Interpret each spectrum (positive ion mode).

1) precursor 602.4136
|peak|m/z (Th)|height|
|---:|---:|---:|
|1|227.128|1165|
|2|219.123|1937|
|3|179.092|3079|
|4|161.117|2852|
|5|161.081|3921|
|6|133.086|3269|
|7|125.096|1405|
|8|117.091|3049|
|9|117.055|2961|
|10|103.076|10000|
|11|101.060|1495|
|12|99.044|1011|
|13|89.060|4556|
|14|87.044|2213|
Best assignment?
Likely formula C28H56O12 ([M+NH4]+, ion C28H60NO12+). This scan alone may not settle the call. Retention time: 282 s.
Assigned peaks: 87.044: C4H7O2+; 89.060: C4H9O2+; 99.044: C5H7O2+; 101.060: C5H9O2+; 103.076: C5H11O2+; 117.055: C5H9O3+; 117.091: C6H13O2+; 125.096: C8H13O+; 133.086: C6H13O3+; 161.081: C7H13O4+; 161.117: C8H17O3+; 179.092: C7H15O5+; 219.123: C10H19O5+; 227.128: C12H19O4+

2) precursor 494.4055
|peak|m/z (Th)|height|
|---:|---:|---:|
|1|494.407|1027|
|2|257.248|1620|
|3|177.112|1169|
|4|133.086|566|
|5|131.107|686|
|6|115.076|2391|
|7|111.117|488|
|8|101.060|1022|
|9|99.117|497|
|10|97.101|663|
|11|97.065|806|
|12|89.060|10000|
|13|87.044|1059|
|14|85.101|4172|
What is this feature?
Formula candidates: C26H56NO7+ (score 0.82, explains 100%). If right, neutral C26H52O7, [M+NH4]+. Under C26H56NO7+: main product ions: 257.248 C16H33O2+, 131.107 C7H15O2+, 115.076 C6H11O2+, 111.117 C8H15+, 101.060 C5H9O2+, 99.117 C7H15+, 97.101 C7H13+, 97.065 C6H9O+, 87.044 C4H7O2+, 85.101 C6H13+. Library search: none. Retention time: 436 s.

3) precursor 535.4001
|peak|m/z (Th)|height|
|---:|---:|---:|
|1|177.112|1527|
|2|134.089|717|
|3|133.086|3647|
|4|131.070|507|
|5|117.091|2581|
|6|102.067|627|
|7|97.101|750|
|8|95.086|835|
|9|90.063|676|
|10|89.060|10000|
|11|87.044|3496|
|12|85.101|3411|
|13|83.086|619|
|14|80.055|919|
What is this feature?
Fragments with one fitting formula: 133.086 C6H13O3+, 131.070 C6H11O3+, 117.091 C6H13O2+, 97.101 C7H13+, 95.086 C7H11+, 89.060 C4H9O2+, 87.044 C4H7O2+, 85.101 C6H13+, 83.086 C6H11+. Commonly read as 133.086 (polyethylene glycol unit), 89.060 (polyethylene glycol unit), though other structures fit. Formula: undetermined. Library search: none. Retention time: 441 s.

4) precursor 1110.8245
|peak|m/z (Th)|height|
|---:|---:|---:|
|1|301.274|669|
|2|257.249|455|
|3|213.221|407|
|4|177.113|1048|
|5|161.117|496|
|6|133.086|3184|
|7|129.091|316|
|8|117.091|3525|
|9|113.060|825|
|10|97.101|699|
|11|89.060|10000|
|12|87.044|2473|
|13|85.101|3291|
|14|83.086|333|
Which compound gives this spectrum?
Fragments with one fitting formula: 133.086 C6H13O3+, 117.091 C6H13O2+, 113.060 C6H9O2+, 97.101 C7H13+, 89.060 C4H9O2+, 87.044 C4H7O2+, 85.101 C6H13+. Commonly read as 133.086 (polyethylene glycol unit), 89.060 (polyethylene glycol unit), though other structures fit. Formula: undetermined. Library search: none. Retention time: 439 s.

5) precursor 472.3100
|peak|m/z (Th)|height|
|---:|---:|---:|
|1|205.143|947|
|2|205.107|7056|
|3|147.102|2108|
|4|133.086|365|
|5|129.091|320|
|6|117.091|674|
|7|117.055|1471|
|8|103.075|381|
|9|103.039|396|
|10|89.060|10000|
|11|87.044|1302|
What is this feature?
Likely formula C21H42O10 ([M+NH4]+, ion C21H46NO10+). This scan alone may not settle the call. Retention time: 226 s.
Assigned peaks: 87.044: C4H7O2+; 89.060: C4H9O2+; 117.055: C5H9O3+; 117.091: C6H13O2+; 147.102: C7H15O3+; 205.107: C9H17O5+

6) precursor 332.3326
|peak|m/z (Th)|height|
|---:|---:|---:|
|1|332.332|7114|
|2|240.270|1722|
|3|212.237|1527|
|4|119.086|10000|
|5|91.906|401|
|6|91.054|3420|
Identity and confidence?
Likely dodecyl-[(4-ethylphenyl)methyl]-dimethylazanium, CCCCCCCCCCCC[N+](C)(C)Cc1ccc(CC)cc1 or a close isomer (C23H42N, [M]+). Retention time: 538 s.
Candidates for C23H42N [M]+, with the chance of each: dodecyl-[(4-ethylphenyl)methyl]-dimethylazanium, CCCCCCCCCCCC[N+](C)(C)Cc1ccc(CC)cc1, p=0.70; something else, p=0.30
Assigned peaks: 91.054: C7H7+; 119.086: C9H11+; 212.237: C14H30N+; 332.332: C23H42N+ precursor

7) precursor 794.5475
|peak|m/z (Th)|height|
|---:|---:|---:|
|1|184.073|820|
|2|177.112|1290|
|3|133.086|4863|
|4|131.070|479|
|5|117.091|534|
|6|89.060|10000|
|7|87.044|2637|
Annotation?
Fragments with one fitting formula: 133.086 C6H13O3+, 117.091 C6H13O2+, 89.060 C4H9O2+, 87.044 C4H7O2+. Commonly read as 133.086 (polyethylene glycol unit), 89.060 (polyethylene glycol unit), though other structures fit. Formula: undetermined. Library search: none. Retention time: 261 s.

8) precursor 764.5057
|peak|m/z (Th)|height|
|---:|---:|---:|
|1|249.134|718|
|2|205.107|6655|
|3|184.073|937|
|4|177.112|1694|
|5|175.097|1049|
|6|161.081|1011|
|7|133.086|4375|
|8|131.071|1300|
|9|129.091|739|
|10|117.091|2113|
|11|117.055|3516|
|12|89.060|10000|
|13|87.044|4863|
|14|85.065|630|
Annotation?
Fragments with one fitting formula: 133.086 C6H13O3+, 131.071 C6H11O3+, 129.091 C7H13O2+, 117.091 C6H13O2+, 117.055 C5H9O3+, 89.060 C4H9O2+, 87.044 C4H7O2+, 85.065 C5H9O+. Commonly read as 133.086 (polyethylene glycol unit), 89.060 (polyethylene glycol unit), though other structures fit. Formula: undetermined. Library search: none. Retention time: 269 s.

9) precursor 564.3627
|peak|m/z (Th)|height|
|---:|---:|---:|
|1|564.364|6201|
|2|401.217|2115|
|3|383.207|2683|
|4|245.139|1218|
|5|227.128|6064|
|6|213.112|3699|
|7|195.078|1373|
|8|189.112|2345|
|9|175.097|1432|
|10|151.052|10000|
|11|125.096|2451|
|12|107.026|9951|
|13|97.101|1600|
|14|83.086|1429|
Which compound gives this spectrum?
Fragments with one fitting formula: 125.096 C8H13O+, 97.101 C7H13+, 83.086 C6H11+. Formula: undetermined. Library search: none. Retention time: 273 s.

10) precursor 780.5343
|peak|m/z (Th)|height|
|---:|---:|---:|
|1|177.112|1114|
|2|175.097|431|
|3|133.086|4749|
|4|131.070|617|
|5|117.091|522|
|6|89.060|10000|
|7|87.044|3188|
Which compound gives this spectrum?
Tentative composition C36H78NO16+. Retention time: 249 s.
Assigned peaks: 87.044: C4H7O2+; 89.060: C4H9O2+; 117.091: C6H13O2+; 131.070: C6H11O3+; 133.086: C6H13O3+; 175.097: C8H15O4+; 177.112: C8H17O4+

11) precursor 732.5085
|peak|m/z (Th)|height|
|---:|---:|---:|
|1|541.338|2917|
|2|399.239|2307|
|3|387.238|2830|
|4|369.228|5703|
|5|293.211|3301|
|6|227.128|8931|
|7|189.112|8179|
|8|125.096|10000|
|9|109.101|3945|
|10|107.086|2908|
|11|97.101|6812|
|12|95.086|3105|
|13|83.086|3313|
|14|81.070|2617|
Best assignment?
Fragments with one fitting formula: 125.096 C8H13O+, 109.101 C8H13+, 107.086 C8H11+, 97.101 C7H13+, 95.086 C7H11+, 83.086 C6H11+, 81.070 C6H9+. Formula candidates: C39H74NO9S+ (score 0.10, explains 100%). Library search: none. Retention time: 345 s.

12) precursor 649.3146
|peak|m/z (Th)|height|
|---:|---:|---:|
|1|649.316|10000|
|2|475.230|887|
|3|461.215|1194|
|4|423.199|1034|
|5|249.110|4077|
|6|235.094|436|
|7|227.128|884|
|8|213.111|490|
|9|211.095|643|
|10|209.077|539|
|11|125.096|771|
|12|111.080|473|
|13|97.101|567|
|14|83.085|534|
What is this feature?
Fragments with one fitting formula: 97.101 C7H13+, 83.085 C6H11+. Formula: undetermined. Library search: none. Retention time: 323 s.

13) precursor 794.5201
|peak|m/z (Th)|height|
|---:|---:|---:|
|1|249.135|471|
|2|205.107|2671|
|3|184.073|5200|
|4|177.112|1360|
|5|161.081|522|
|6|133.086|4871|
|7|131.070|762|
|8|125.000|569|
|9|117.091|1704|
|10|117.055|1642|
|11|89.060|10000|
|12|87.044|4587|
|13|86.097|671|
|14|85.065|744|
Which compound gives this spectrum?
Fragments with one fitting formula: 133.086 C6H13O3+, 131.070 C6H11O3+, 117.091 C6H13O2+, 117.055 C5H9O3+, 89.060 C4H9O2+, 87.044 C4H7O2+, 86.097 C5H12N+, 85.065 C5H9O+. Commonly read as 133.086 (polyethylene glycol unit), 89.060 (polyethylene glycol unit), though other structures fit. Formula: undetermined. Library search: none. Retention time: 256 s.

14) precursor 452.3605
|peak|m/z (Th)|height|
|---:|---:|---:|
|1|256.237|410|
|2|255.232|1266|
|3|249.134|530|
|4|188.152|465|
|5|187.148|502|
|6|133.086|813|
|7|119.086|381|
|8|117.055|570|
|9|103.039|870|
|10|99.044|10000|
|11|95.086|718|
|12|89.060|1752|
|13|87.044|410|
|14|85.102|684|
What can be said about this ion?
Tentative composition C23H50NO7+. This scan alone may not settle the call. Retention time: 402 s.
Assigned peaks: 85.102: C6H13+; 87.044: C4H7O2+; 89.060: C4H9O2+; 95.086: C7H11+; 99.044: C5H7O2+; 103.039: C4H7O3+; 117.055: C5H9O3+; 133.086: C6H13O3+; 187.148: C14H19+

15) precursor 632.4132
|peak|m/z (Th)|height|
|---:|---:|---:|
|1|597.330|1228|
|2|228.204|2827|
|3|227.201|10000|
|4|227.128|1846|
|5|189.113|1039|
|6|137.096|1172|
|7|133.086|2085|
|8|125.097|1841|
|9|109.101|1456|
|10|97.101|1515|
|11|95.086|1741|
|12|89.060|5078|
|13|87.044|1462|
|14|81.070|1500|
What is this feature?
Fragments with one fitting formula: 137.096 C9H13O+, 133.086 C6H13O3+, 125.097 C8H13O+, 109.101 C8H13+, 97.101 C7H13+, 95.086 C7H11+, 89.060 C4H9O2+, 87.044 C4H7O2+, 81.070 C6H9+. Commonly read as 133.086 (polyethylene glycol unit), 89.060 (polyethylene glycol unit), though other structures fit. Formula candidates: C31H58N3O10+ (score 0.11, explains 86%). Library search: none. Retention time: 344 s.

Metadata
Organism listed for the study: Homo sapiens
Mass spectrometer: Q Exactive
Preparation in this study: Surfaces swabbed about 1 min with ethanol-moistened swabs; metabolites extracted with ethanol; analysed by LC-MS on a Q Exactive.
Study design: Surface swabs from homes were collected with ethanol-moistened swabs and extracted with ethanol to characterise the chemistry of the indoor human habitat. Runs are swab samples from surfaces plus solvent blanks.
Extract: ethanol
Material: surface swab
Setting: house
Study: Homechem LCMS data
